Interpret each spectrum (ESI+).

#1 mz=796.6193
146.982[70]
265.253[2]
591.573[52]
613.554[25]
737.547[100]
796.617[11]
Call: Tentative composition C44H88NNaO7P+. Class: Glycerophospholipids. Retention 23.1 min.
Fragment ions: 796.617 = precursor | 737.547 = C41H79NaO7P+ | 613.554 = C39H74NaO3+ | 591.573 = C39H75O3+ | 146.982 = C2H5NaO4P+

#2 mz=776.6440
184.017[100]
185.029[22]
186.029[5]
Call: A weak lead: PC O-36:1, C44H88NO7P, [M+H]+. What was isolated is the M+2 isotope of that ion. Retention 23.1 min.

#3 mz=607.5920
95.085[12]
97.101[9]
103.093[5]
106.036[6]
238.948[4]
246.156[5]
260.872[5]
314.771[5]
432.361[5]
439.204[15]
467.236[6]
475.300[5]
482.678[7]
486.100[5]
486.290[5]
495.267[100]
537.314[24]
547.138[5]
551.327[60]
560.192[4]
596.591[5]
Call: Small ions: 97.101 C7H13+, 95.085 C7H11+. Retention 22.9 min.

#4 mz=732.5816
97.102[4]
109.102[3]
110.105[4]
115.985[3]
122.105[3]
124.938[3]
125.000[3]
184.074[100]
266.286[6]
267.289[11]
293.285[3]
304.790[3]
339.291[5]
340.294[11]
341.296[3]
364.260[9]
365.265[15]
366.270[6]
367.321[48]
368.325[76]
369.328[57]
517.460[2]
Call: Tentative composition C41H81NO7P+. What was isolated is the M+2 isotope of that ion. Retention 23.1 min.

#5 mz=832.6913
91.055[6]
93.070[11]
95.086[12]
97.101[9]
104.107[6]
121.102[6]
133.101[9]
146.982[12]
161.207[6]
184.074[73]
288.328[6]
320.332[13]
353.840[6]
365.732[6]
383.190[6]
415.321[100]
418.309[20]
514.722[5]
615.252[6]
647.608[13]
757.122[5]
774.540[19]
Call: Small ions: 133.101 C10H13+, 121.102 C9H13+, 97.101 C7H13+, 95.086 C7H11+, 93.070 C7H9+, 91.055 C7H7+. Retention 23.0 min.

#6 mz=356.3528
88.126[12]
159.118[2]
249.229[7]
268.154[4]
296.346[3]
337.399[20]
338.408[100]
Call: The ion is C22H46NO2+. Much of the strong signal is not assigned to this ion. Retention 23.1 min.

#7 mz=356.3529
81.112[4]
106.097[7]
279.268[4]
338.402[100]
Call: The ion is C22H46NO2+. Much of the strong signal is not assigned to this ion. Retention 22.9 min.

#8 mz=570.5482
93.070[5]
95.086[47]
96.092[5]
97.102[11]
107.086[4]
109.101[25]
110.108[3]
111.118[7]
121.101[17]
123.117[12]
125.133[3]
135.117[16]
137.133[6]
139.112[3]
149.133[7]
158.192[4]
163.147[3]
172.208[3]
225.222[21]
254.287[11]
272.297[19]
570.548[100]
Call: Tentative composition C35H72NO4+. A better scan would help confirm this. Retention 23.0 min.
Fragment ions: 570.548 = precursor | 225.222 = C15H29O+ | 149.133 = C11H17+ | 139.112 = C9H15O+ | 137.133 = C10H17+ | 135.117 = C10H15+ | 125.133 = C9H17+ | 123.117 = C9H15+ | 121.101 = C9H13+ | 111.118 = C8H15+ | 109.101 = C8H13+ | 107.086 = C8H11+ | 97.102 = C7H13+ | 95.086 = C7H11+ | 93.070 = C7H9+

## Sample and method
Source: Homo sapiens
Mass spectrometer: LTQ Orbitrap Velos
Study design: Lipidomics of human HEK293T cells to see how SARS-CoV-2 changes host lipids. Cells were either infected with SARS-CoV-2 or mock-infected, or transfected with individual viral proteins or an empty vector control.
Treatment: viral protein NSP4 plasmid
Time: 48 h
Material: cells
Strain: HEK293T
Title: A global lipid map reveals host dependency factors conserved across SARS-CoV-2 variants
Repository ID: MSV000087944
